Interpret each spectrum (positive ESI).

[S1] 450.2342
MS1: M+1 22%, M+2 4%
55.0546 2
83.0493 3
111.0443 8 C6H7O2+
129.0549 2
155.0705 74 C8H11O3+
173.0812 18 C8H13O4+
217.1075 15 C10H17O5+
261.1334 2
345.1556 2
389.1815 10 C18H29O9+ loss of C2H7NO
433.2075 100 C20H33O10+ loss of NH3
Call: Likely 1,4,7,14,17,20-hexaoxacyclohexacosane-8,13,21,26-tetrone, O=C1CCCCC(=O)OCCOCCOC(=O)CCCCC(=O)OCCOCCO1 (C20H32O10, [M+NH4]+). RT 1.1 min. Collision energy 30.
Structure candidates for C20H32O10 [M+NH4]+, most likely first: 1,4,7,14,17,20-hexaoxacyclohexacosane-8,13,21,26-tetrone, O=C1CCCCC(=O)OCCOCCOC(=O)CCCCC(=O)OCCOCCO1 (0.73); none of these (0.27)

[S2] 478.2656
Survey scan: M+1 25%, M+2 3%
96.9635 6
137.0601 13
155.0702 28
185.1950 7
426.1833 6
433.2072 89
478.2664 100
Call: Mass differences fit C2H7N to 433.2072. Low-mass fragments fit 137.0601 C8H9O2+. No formula scored well. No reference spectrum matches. RT 1.1 min. Collision energy 30.

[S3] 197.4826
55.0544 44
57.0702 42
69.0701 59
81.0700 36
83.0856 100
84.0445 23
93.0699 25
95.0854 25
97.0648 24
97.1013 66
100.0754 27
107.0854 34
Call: No formula scored well. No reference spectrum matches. The spectrum may be mixed. RT 0.2 min. Collision energy 30.

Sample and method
Instrument: Thermo Q Exactive Plus Orbitrap
Run details: run type: pooled QC; method: HILIC, positive mode; material: Jejunum
Title: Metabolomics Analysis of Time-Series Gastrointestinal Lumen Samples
